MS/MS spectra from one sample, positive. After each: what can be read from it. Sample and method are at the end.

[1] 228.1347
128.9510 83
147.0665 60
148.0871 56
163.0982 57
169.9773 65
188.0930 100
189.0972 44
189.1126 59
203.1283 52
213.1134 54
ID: Small ions: 163.0982 C8H11N4+. Retention time: 1307 s.

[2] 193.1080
97.0764 22 <C5H9N2+ loss of C4H4N2O>
110.0717 33 <C5H8N3+ loss of C4H5NO>
122.0715 96 <C6H8N3+ loss of C3H5NO>
134.0715 20 <C7H8N3+ loss of C2H5NO>
150.1028 24 <C8H12N3+ loss of HNCO>
151.0981 47 <C7H11N4+ loss of C2H2O>
152.0820 24 <C7H10N3O+ loss of C2H3N>
161.0823 73 <C8H9N4+ loss of CH4O>
176.1183 25
193.1086 100 <C9H13N4O+ precursor>
ID: Tentative composition C9H13N4O+. Retention time: 1314 s.

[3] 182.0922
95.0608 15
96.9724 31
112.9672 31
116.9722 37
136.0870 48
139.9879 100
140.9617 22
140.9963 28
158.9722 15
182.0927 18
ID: Tentative composition C8H12N3O2+. This spectrum alone may not be enough to confirm it. Much of the strong signal is not assigned to this ion. Retention time: 1318 s.

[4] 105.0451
54.0345 6
55.0186 20
64.0189 100 <C4H2N+ loss of C2H3N>
78.0345 3
105.0451 44 <C6H5N2+ precursor>
ID: Tentative composition C6H5N2+. May be an in-source fragment. Retention time: 1332 s.

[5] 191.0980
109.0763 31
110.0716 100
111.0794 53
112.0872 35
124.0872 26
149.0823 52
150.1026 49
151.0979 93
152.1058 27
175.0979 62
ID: Small ions: 112.0872 C5H10N3+. Retention time: 1346 s.

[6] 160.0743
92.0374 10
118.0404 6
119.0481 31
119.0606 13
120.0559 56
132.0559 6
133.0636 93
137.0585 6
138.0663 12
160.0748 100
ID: Precursor loses HCN to 133.0636. Small ions: 132.0559 C7H6N3+, 120.0559 C6H6N3+, 119.0606 C7H7N2+, 118.0404 C6H4N3+. Retention time: 1350 s.

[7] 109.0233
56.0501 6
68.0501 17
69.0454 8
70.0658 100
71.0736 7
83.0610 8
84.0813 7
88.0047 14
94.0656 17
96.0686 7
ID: Unassigned. Retention time: 1354 s.

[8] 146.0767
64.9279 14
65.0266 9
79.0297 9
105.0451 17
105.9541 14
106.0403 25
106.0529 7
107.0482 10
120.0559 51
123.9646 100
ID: No confident match or formula. Retention time: 1371 s.

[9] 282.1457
134.0714 11 <C7H8N3+>
161.0821 12 <C8H9N4+>
173.0819 17 <C9H9N4+>
200.0929 26 <C10H10N5+ loss of C4H6N2>
200.2012 10
202.1092 17 <C10H12N5+ loss of C4H4N2>
241.1198 38 <C12H13N6+ loss of C2H3N>
242.1278 16 <C12H14N6+•>
255.1339 10
282.1458 100 <C14H16N7+ precursor>
ID: Tentative composition C14H16N7+. Retention time: 1371 s.

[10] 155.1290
72.0814 22 <C4H10N+ loss of C3H5N3>
97.0764 18 <C5H9N2+ loss of C2H6N2>
109.0763 26 <C6H9N2+ loss of CH6N2>
112.0872 20 <C5H10N3+ loss of C2H5N>
113.0825 18 <C4H9N4+ loss of C3H6>
113.9641 11
114.0665 10
114.1029 59 <C5H12N3+ loss of C2H3N>
138.1026 31 <C7H12N3+ loss of NH3>
155.1292 100 <C7H15N4+ precursor>
ID: The ion is C7H15N4+. This scan alone may not settle the call. Retention time: 1372 s.

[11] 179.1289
95.0609 15 <C5H7N2+ loss of C4H8N2>
97.0400 3
110.0716 3
120.0559 4
137.0822 100 <C6H9N4+ loss of C3H6>
138.0662 3
138.1026 3
155.9748 4
161.0822 4
179.1290 8 <C9H15N4+ precursor>
ID: Likely formula C9H14N4 ([M+H]+, ion C9H15N4+). Retention time: 1374 s.

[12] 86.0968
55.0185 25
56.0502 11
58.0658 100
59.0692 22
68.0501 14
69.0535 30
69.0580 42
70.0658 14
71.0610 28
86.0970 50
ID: Likely formula C5H11N ([M+H]+, ion C5H12N+). Retention time: 1391 s.

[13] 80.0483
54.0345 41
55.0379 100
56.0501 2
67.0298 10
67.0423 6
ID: Small ions: 54.0345 C3H4N+. Retention time: 1396 s.

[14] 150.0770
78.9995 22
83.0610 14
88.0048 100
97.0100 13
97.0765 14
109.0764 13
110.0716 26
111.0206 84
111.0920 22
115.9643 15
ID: Small ions: 111.0920 C6H11N2+, 97.0765 C5H9N2+, 83.0610 C4H7N2+. Retention time: 1398 s.

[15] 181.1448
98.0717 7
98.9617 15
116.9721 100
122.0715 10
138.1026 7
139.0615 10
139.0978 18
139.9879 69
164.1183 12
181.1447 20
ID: The ion is C9H17N4+. Another ion of the same compound would help confirm this. Much of the strong signal is not assigned to this ion. Retention time: 1409 s.

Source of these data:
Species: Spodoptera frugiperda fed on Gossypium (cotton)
Acquired on: Q Exactive
Preparation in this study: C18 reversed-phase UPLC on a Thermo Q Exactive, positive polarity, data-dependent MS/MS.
This injection: method: C18 reversed phase UPLC, positive mode, Q Exactive; material: larval midgut content
Data set: Massive Cotton pos gutcontent faeces
